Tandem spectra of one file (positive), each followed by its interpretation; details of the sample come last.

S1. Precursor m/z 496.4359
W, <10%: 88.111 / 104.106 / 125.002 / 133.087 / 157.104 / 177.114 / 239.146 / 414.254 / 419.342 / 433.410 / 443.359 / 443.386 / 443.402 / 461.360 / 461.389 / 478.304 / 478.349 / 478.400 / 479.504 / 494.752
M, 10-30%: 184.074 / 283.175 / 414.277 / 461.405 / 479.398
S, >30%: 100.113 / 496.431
Low-mass fragments fit 133.087 C6H13O3+, 104.106 C5H14NO+, 100.113 C6H14N+. No confident formula. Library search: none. Elutes at 3.6 min.

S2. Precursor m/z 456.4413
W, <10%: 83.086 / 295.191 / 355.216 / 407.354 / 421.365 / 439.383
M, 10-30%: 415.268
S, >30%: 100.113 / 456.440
Tentative composition C28H58NO3+. This scan alone may not settle the call. Elutes at 3.6 min.
Peak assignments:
m/z 456.440 C28H58NO3+ precursor
m/z 100.113 C6H14N+
m/z 83.086 C6H11+

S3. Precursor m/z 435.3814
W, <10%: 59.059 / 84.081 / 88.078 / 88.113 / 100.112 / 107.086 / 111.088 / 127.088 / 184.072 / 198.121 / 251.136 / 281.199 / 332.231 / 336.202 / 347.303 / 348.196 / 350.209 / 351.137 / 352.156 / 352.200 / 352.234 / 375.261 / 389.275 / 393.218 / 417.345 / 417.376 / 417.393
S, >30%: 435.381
Low-mass fragments fit 107.086 C8H11+, 100.112 C6H14N+, 84.081 C5H10N+. Possible markers: 84.081 (lysine or pipecolate immonium). No confident formula. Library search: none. Elutes at 3.7 min.

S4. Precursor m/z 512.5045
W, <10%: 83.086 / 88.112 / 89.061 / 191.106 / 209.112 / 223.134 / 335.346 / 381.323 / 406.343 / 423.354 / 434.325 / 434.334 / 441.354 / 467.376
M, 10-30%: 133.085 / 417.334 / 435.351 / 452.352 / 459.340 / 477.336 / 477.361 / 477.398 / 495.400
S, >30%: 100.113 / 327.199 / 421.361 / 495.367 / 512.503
Tentative composition C32H66NO3+. Elutes at 3.7 min.

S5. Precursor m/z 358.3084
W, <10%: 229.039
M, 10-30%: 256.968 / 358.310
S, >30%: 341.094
The ion is C22H41NNaO+. Another ion of the same compound would help confirm this. Some main peaks are unassigned, so the spectrum may be mixed. Elutes at 3.8 min.

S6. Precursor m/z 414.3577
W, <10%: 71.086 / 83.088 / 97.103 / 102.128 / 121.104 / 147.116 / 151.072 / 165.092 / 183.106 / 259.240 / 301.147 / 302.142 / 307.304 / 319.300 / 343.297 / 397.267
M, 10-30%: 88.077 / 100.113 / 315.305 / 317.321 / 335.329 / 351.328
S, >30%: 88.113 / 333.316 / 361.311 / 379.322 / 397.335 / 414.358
The ion is C24H48NO4+. Elutes at 3.6 min.
Peak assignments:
m/z 414.358 C24H48NO4+ precursor
m/z 379.322 C24H43O3+ (H2O + NH3 lost)
m/z 361.311 C24H41O2+ (2 H2O + NH3 lost)
m/z 351.328 C23H43O2+ (CH5NO2 lost)
m/z 333.316 C23H41O+ (CH7NO3 lost)
m/z 319.300 C22H39O+ (C2H9NO3 lost)
m/z 317.321 C23H41+ (CH7NO4 lost)
m/z 315.305 C23H39+ (CH9NO4 lost)
m/z 165.092 C10H13O2+
m/z 71.086 C5H11+

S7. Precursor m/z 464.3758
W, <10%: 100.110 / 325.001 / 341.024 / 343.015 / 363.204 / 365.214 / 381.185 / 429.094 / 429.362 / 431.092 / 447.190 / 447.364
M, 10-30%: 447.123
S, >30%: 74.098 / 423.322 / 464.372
Tentative composition C28H50NO4+. This scan alone may not settle the call. Elutes at 3.7 min.

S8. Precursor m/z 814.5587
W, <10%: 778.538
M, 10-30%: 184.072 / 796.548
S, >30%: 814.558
Tentative composition C44H81NO10P+. Likely class: Glycerophospholipids. Elutes at 3.8 min.
Peak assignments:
m/z 814.558 C44H81NO10P+ precursor
m/z 796.548 C44H79NO9P+ (H2O lost)
m/z 778.538 C44H77NO8P+ (2 H2O lost)
m/z 184.072 C9H12O4+•

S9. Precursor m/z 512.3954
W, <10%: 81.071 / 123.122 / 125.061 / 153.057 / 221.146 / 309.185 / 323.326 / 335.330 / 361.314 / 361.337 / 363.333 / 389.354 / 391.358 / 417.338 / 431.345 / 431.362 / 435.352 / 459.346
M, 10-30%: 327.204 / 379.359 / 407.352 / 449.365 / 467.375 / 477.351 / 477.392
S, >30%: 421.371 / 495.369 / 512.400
Losses from the precursor: NH3 to 495.369, CH3NO to 467.375. Formula candidates: C29H54NO6+ (score 0.84, explains 68%). If C29H54NO6+: fragment formulas: 495.369 C29H51O6+, 467.375 C28H51O5+, 459.346 C29H47O4+, 449.365 C28H49O4+, 421.371 C27H49O3+, 417.338 C27H45O3+, 407.352 C26H47O3+, 391.358 C26H47O2+, 379.359 C25H47O2+, 335.330 C23H43O+, 125.061 C7H9O2+. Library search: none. Elutes at 3.8 min.

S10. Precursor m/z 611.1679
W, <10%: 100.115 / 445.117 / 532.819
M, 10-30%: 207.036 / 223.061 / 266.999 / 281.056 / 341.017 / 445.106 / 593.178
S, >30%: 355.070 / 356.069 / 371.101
Likely siloxane background ion. This scan alone may not settle the call. Elutes at 3.9 min.

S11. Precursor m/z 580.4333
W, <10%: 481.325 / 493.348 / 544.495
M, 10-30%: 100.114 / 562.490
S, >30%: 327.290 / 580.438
Tentative composition C30H63NO7P+. This scan alone may not settle the call. Elutes at 3.8 min.
Peak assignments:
m/z 580.438 C30H63NO7P+ precursor
m/z 327.290 C20H39O3+

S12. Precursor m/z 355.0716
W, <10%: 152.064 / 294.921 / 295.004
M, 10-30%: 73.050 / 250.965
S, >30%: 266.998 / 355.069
Likely siloxane background ion. Elutes at 3.9 min.

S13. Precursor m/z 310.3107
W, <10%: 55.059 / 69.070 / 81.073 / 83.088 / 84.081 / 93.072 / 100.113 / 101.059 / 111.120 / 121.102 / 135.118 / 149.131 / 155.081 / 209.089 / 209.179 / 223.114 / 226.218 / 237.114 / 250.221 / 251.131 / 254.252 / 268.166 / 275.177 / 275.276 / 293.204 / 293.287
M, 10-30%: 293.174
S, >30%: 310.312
Tentative composition C20H40NO+. Elutes at 3.6 min.

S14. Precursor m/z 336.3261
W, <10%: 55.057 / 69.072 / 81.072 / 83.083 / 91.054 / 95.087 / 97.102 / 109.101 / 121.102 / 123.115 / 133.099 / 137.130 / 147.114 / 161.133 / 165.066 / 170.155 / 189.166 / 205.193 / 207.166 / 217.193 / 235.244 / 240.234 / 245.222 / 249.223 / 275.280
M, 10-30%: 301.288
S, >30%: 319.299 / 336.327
The ion is C22H42NO+. This scan alone may not settle the call. Elutes at 3.8 min.
Peak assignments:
m/z 336.327 C22H42NO+ precursor
m/z 319.299 C22H39O+ (NH3 lost)
m/z 301.288 C22H37+ (H2O + NH3 lost)
m/z 249.223 C17H29O+ (C5H13N lost)
m/z 235.244 C17H31+ (C5H11NO lost)
m/z 170.155 C10H20NO+ (C12H22 lost)
m/z 161.133 C12H17+ (C10H25NO lost)
m/z 121.102 C9H13+
m/z 109.101 C8H13+
m/z 97.102 C7H13+
m/z 91.054 C7H7+

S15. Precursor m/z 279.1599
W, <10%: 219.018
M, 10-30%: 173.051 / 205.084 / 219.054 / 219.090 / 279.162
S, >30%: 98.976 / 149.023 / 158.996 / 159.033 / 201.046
Likely calcium adduct ion: CaC10H27N2O4+. Elutes at 3.6 min.

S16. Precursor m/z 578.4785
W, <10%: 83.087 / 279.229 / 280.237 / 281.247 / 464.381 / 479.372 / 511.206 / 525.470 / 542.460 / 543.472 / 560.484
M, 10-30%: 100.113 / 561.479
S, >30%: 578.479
Tentative composition C35H64NO5+. Elutes at 3.8 min.
Peak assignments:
m/z 578.479 C35H64NO5+ precursor
m/z 561.479 C35H63NO4+•
m/z 542.460 C35H60NO3+ (2 H2O lost)
m/z 479.372 C29H51O5+ (C6H13N lost)
m/z 281.247 C18H33O2+
m/z 100.113 C6H14N+

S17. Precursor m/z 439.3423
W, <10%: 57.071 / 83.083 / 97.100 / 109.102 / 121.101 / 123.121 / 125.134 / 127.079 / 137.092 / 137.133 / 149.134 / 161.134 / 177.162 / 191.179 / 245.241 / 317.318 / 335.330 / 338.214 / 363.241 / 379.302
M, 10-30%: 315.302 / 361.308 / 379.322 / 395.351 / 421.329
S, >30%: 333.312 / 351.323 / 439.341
Tentative composition C26H47O5+. This scan alone may not settle the call. Elutes at 4.0 min.

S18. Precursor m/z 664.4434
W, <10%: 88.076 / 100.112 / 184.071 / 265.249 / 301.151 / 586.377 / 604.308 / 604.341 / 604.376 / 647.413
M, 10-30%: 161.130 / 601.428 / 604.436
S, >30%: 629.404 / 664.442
Losses from the precursor: H2O + NH3 to 629.404. Low-mass fragments fit 100.112 C6H14N+, 88.076 C4H10NO+. No confident formula. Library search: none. Elutes at 3.7 min.

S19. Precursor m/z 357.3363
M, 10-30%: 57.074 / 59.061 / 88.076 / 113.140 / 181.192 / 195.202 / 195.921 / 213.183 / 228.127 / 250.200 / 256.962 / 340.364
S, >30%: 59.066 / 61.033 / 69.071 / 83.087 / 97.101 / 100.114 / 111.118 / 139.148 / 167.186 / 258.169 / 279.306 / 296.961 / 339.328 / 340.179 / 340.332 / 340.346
Tentative composition C22H45O3+. Elutes at 3.6 min.

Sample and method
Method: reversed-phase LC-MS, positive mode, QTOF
Run type: pooled QC
Data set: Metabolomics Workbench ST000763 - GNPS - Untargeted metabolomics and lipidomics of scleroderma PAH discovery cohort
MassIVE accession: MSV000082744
